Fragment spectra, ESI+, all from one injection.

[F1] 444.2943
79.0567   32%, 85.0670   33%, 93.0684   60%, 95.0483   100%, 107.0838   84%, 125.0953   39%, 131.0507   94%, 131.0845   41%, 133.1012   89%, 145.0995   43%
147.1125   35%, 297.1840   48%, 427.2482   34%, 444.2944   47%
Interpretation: Ion formula probably C23H42NO7+. Retention time: 201 s.

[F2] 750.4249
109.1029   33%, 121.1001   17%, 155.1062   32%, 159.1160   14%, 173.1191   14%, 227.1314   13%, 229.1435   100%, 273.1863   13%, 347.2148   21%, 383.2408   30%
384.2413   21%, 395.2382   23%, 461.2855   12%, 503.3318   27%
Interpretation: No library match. No formula scored well. Low-mass fragments fit 159.1160 C12H15+, 155.1062 C9H15O2+. Retention time: 201 s.

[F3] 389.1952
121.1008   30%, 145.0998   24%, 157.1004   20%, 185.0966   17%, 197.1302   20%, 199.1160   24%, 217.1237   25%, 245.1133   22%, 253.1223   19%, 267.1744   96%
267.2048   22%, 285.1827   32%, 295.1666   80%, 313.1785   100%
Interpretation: Ion formula probably C22H29O6+. (p = 0.79). Retention time: 202 s.
Peak formulas, by exact mass: 313.1785 = C20H25O3+ (C2H4O3 lost) | 295.1666 = C20H23O2+ (C2H6O4 lost) | 285.1827 = C19H25O2+ | 267.1744 = C19H23O+ | 253.1223 = C17H17O2+ | 197.1302 = C15H17+ | 157.1004 = C12H13+ | 145.0998 = C11H13+

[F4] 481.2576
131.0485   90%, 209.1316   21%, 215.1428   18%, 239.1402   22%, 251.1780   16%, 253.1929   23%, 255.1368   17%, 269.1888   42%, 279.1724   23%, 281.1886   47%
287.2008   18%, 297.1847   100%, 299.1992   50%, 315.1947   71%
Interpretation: [M+H]+ of C29H36O6; a weak lead is jolkinol A, CC1CC2(OC(=O)C=Cc3ccccc3)C(=O)C(CO)=CC3C(CCC4(C)OC4C2C1O)C3(C)C or something close to it. (p = 0.50). Retention time: 202 s.
Possible structures for C29H36O6 [M+H]+ (probability): jolkinol A, CC1CC2(OC(=O)C=Cc3ccccc3)C(=O)C(CO)=CC3C(CCC4(C)OC4C2C1O)C3(C)C, p=0.18 | something else, p=0.82
Peak formulas, by exact mass: 315.1947 = C20H27O3+ | 299.1992 = C20H27O2+ | 297.1847 = C20H25O2+ | 281.1886 = C20H25O+ | 279.1724 = C20H23O+ | 269.1888 = C19H25O+ | 255.1368 = C17H19O2+ | 253.1929 = C19H25+ | 251.1780 = C19H23+ | 239.1402 = C17H19O+ | 215.1428 = C15H19O+ | 209.1316 = C16H17+ | 131.0485 = C9H7O+

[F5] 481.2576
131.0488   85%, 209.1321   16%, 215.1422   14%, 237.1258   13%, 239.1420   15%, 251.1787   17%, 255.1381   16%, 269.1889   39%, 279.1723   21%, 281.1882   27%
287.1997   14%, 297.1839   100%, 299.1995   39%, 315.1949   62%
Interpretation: [M+H]+ of C29H36O6; a weak lead is jolkinol A, CC1CC2(OC(=O)C=Cc3ccccc3)C(=O)C(CO)=CC3C(CCC4(C)OC4C2C1O)C3(C)C or something close to it. (p = 0.50). Retention time: 202 s.
Possible structures for C29H36O6 [M+H]+ (probability): jolkinol A, CC1CC2(OC(=O)C=Cc3ccccc3)C(=O)C(CO)=CC3C(CCC4(C)OC4C2C1O)C3(C)C, p=0.18 | something else, p=0.82
Peak formulas, by exact mass: 315.1949 = C20H27O3+ | 299.1995 = C20H27O2+ | 297.1839 = C20H25O2+ | 287.1997 = C19H27O2+ | 281.1882 = C20H25O+ | 279.1723 = C20H23O+ | 269.1889 = C19H25O+ | 255.1381 = C17H19O2+ | 251.1787 = C19H23+ | 239.1420 = C17H19O+ | 237.1258 = C17H17O+ | 215.1422 = C15H19O+ | 209.1321 = C16H17+ | 131.0488 = C9H7O+

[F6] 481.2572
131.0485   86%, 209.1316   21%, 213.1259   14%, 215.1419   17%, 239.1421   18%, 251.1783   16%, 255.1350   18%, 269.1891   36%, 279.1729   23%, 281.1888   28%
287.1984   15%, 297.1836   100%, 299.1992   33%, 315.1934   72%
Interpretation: [M+H]+ of C29H36O6; a weak lead is jolkinol A, CC1CC2(OC(=O)C=Cc3ccccc3)C(=O)C(CO)=CC3C(CCC4(C)OC4C2C1O)C3(C)C or something close to it. (p = 0.50). Retention time: 203 s.
Possible structures for C29H36O6 [M+H]+ (probability): jolkinol A, CC1CC2(OC(=O)C=Cc3ccccc3)C(=O)C(CO)=CC3C(CCC4(C)OC4C2C1O)C3(C)C, p=0.18 | something else, p=0.82
Peak formulas, by exact mass: 315.1934 = C20H27O3+ | 299.1992 = C20H27O2+ | 297.1836 = C20H25O2+ | 287.1984 = C19H27O2+ | 281.1888 = C20H25O+ | 279.1729 = C20H23O+ | 269.1891 = C19H25O+ | 255.1350 = C17H19O2+ | 251.1783 = C19H23+ | 239.1421 = C17H19O+ | 215.1419 = C15H19O+ | 213.1259 = C15H17O+ | 209.1316 = C16H17+ | 131.0485 = C9H7O+

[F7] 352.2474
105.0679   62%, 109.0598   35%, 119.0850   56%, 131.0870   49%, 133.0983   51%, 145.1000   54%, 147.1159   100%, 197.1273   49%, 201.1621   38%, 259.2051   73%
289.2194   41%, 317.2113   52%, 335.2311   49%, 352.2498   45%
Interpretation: Ion formula C20H34NO4+; adduct and structure open. Retention time: 204 s.

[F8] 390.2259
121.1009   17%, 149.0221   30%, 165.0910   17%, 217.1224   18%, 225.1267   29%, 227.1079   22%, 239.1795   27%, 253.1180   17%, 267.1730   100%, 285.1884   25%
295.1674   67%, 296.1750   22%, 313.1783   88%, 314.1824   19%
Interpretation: Ion formula probably C22H32NO5+. (p = 0.89). Retention time: 206 s.
Peak formulas, by exact mass: 313.1783 = C20H25O3+ (C2H7NO2 lost) | 296.1750 = C20H24O2+• | 295.1674 = C20H23O2+ (C2H9NO3 lost) | 267.1730 = C19H23O+ | 239.1795 = C18H23+ | 225.1267 = C16H17O+ | 217.1224 = C14H17O2+ | 165.0910 = C10H13O2+ | 149.0221 = C8H5O3+

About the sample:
Source: Euphorbia lathyris
Acquired on: Maxis II q-TOF
Preparation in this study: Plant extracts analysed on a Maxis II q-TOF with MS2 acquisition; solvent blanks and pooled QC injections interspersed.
Dataset: Various plant parts
Tags: Euphorbia, LC-MS
MassIVE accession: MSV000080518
